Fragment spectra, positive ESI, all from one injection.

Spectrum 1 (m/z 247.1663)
107.0592: 5 (C6H7N2+)
124.0866: 100 (C6H10N3+)
125.0881: 8
148.0854: 29 (C8H10N3+)
149.0879: 3
165.1122: 12 (C8H13N4+)
189.1111: 5 (C10H13N4+)
206.1382: 3
Interpretation: Ion formula probably C12H19N6+. (p = 0.74). Retention 727 s.

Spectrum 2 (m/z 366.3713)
200.1618: 5
284.2930: 100 (C18H38NO+)
285.2963: 16
286.2976: 3
366.3709: 58 (C24H48NO+ (precursor))
Interpretation: Tentatively N-cyclohexyloctadecanamide, CCCCCCCCCCCCCCCCCC(=O)NC1CCCCC1 or a related isomer (C24H47NO, [M+H]+). (p = 0.66). Retention 536 s.
Possible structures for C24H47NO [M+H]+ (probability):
0.66 N-cyclohexyloctadecanamide, CCCCCCCCCCCCCCCCCC(=O)NC1CCCCC1
0.34 other

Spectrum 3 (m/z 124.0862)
107.0585: 8 (C6H7N2+)
122.0954: 3
124.0856: 100 (C6H10N3+ (precursor))
Interpretation: Likely formula C6H9N3 ([M+H]+, ion C6H10N3+). (p = 0.86). Retention 727 s.
Possible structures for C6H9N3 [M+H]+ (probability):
0.22 benzene-1,3,5-triamine, Nc1cc(N)cc(N)c1
0.05 benzene-1,2,4-triamine, Nc1ccc(N)c(N)c1
0.05 2-amino-4,6-dimethylpyrimidine, Cc1cc(C)nc(N)n1
0.68 other

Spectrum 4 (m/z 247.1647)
107.0591: 13 (C6H7N2+)
124.0853: 100 (C6H10N3+)
125.0864: 8
148.0858: 33 (C8H10N3+)
149.0896: 4
165.1123: 12 (C8H13N4+)
189.1104: 12
245.1067: 4
Interpretation: Ion formula probably C12H19N6+. (p = 0.74). Retention 569 s.

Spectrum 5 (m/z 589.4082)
135.1159: 5 (C10H15+)
145.0266: 23 (C9H5O2+)
146.0301: 7
177.0519: 100 (C10H9O3+)
178.0541: 13
195.0628: 7 (C10H11O4+)
589.4036: 7 (C35H57O7+ (precursor))
Interpretation: Ion formula probably C35H57O7+. (p = 0.80). Retention 485 s.

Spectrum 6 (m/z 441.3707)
133.0963: 4
135.1152: 6 (C10H15+)
149.0935: 5
159.1146: 4 (C12H15+)
205.1943: 4 (C15H25+)
227.1781: 8 (C17H23+)
233.1862: 7
243.2079: 5 (C18H27+)
287.2342: 7 (C20H31O+)
423.3597: 4 (C30H47O+)
441.3720: 100 (C30H49O2+ (precursor))
Interpretation: Tentatively 11-oxo-beta-amyrin, CC1(C)CCC2(C)CCC3(C)C(=CC(=O)C4C5(C)CCC(O)C(C)(C)C5CCC43C)C2C1 (C30H48O2, [M+H]+). Class: Prenol lipids. (p = 0.59). Retention 491 s.
Possible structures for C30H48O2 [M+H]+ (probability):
0.59 11-oxo-beta-amyrin, CC1(C)CCC2(C)CCC3(C)C(=CC(=O)C4C5(C)CCC(O)C(C)(C)C5CCC43C)C2C1
0.14 11-oxo-alpha-amyrin, CC1CCC2(C)CCC3(C)C(=CC(=O)C4C5(C)CCC(O)C(C)(C)C5CCC43C)C2C1C
0.04 C=C(C)C1CCC2(C)C(=O)CC3(C)C(CCC4C5(C)CCC(O)C(C)(C)C5CCC43C)C12
0.23 other

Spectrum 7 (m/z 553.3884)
263.1958: 11 (C15H28NaO2+)
264.1956: 3
313.1792: 100
314.1823: 14
315.1764: 4
553.3875: 53 (C30H58NaO5S+ (precursor))
Interpretation: Likely formula C30H58O5S ([M+Na]+, ion C30H58NaO5S+). (p = 0.71). Retention 558 s.
Possible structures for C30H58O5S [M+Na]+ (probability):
0.37 Didodecyl 3,3'-sulphinylbispropionate, CCCCCCCCCCCCOC(=O)CC[S+]([O-])CCC(=O)OCCCCCCCCCCCC
0.63 other

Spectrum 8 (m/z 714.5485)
233.2240: 5 (C17H29+)
245.2231: 4
250.2498: 11 (C17H32N+)
251.2542: 2
262.2514: 100 (C18H32N+)
263.2543: 16
264.2575: 3
272.2560: 4
280.2618: 11 (C18H34NO+)
281.2631: 4
504.4747: 4
516.4760: 11 (C34H62NO2+)
517.4765: 5
518.4904: 3
534.4845: 7 (C34H64NO3+)
535.4877: 3
Interpretation: A weak lead: HexCer 34:2;O3, C40H75NO9, [M+H]+. (p = 0.53). Retention 519 s.

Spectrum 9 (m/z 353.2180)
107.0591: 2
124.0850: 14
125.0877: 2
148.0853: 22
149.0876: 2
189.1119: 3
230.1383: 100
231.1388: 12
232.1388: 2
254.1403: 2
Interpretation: Probably not a sample metabolite as such: magnesium adduct ion, MgC13H35N3O4S+. A better scan would help confirm this. (p = 0.58). Retention 731 s.

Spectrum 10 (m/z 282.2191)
116.1056: 5
130.1211: 3
134.0950: 24 (C9H12N+)
211.1330: 7 (C15H17N+•)
282.2196: 100 (C20H28N+ (precursor))
Interpretation: Tentatively N-phenyl-4-(2,4,4-trimethylpentan-2-yl)aniline, CC(C)(C)CC(C)(C)c1ccc(Nc2ccccc2)cc1 (C20H27N, [M+H]+). (p = 0.54). Retention 457 s.
Possible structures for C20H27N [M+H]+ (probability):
0.54 N-phenyl-4-(2,4,4-trimethylpentan-2-yl)aniline, CC(C)(C)CC(C)(C)c1ccc(Nc2ccccc2)cc1
0.10 DBDPA, CC(C)(C)c1ccc(Nc2ccc(C(C)(C)C)cc2)cc1
0.06 4-(2-methylheptan-2-yl)-N-phenylaniline, CCCCCC(C)(C)c1ccc(Nc2ccccc2)cc1
0.30 other

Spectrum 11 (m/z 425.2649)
112.9978: 36 (CH6O4P+)
169.0241: 77 (C4H10O5P+)
170.0271: 5
187.0353: 10 (C4H12O6P+)
239.2349: 5 (C16H31O+)
313.2713: 100 (C19H37O3+)
314.2751: 23
315.2795: 4
425.2612: 5 (C20H42O7P+ (precursor))
Interpretation: Tentatively CCCCCCCCCCCCCCCC(=O)OCC(O)COP(=O)(O)OC or a related isomer (C20H41O7P, [M+H]+). (p = 0.62). Retention 392 s.
Possible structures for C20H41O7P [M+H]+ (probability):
0.62 CCCCCCCCCCCCCCCC(=O)OCC(O)COP(=O)(O)OC
0.05 CCCCCCCCCCCCCCCC(=O)OC(CO)COP(=O)(O)OC (in silico)
0.33 other

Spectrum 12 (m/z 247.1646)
124.0852: 100 (C6H10N3+)
125.0884: 7
148.0851: 30 (C8H10N3+)
149.0891: 6
165.1113: 19 (C8H13N4+)
189.1098: 12
206.1402: 6
Interpretation: Ion formula probably C12H19N6+. (p = 0.74). Retention 509 s.

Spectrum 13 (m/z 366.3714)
284.2924: 100 (C18H38NO+)
285.2964: 27
366.3710: 66 (C24H48NO+ (precursor))
Interpretation: Tentatively N-cyclohexyloctadecanamide, CCCCCCCCCCCCCCCCCC(=O)NC1CCCCC1 or a related isomer (C24H47NO, [M+H]+). (p = 0.66). Retention 535 s.
Possible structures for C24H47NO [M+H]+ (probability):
0.66 N-cyclohexyloctadecanamide, CCCCCCCCCCCCCCCCCC(=O)NC1CCCCC1
0.34 other

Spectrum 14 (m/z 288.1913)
107.0589: 4
124.0853: 50 (C6H10N3+)
125.0703: 7
125.0889: 4
148.0853: 20 (C8H10N3+)
149.0827: 2
165.1116: 100 (C8H13N4+)
166.0970: 29
167.1025: 4
184.8835: 2
189.1122: 11 (C10H13N4+)
190.0972: 7
207.1232: 4
230.1382: 5 (C12H16N5+)
231.1237: 7
232.1028: 3
Interpretation: Ion formula probably C14H22N7+. Another ion of the same compound would help confirm this. (p = 0.62). Retention 731 s.

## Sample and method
Sample origin: Solanum lycopersicum
MS platform: maXis
Sample metadata: material: worm-damaged petiole; method: maXis QTOF, C18, positive mode
Dataset: 3D Nightshade MaXis
Accession: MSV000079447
